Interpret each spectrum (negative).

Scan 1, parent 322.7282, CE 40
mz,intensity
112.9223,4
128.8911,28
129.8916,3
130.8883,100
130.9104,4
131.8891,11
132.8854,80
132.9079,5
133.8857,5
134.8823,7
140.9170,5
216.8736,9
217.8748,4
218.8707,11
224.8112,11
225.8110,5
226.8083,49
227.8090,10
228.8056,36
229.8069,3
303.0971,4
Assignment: Reads as inorganic or metal-containing ion. (p = 0.80). RT = 7.6 min

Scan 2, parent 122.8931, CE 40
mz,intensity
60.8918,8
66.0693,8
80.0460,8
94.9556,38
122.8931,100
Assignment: Reads as inorganic or metal-containing ion. (p = 0.65). RT = 7.7 min

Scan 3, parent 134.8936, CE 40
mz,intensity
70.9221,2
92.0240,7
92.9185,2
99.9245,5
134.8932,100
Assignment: Reads as inorganic or metal-containing ion. (p = 0.65). RT = 7.8 min

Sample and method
Species: Homo sapiens
MS platform: Thermo Q Exactive HF-X Orbitrap
Material: gastric cancer cells
Genotype: non-targeting control shRNA
Method: negative ion mode
Strain: SNU-668 Erastin-resistant
Run details: chromatography: Reversed phase; ACQUITY UPLC HSS T3 (100 x 2.1 mm, 1.8 µm); sample source: NC5
Project: Metabolomic Profiling of Gastric Cancer Post-ESRP1 Gene Knockout
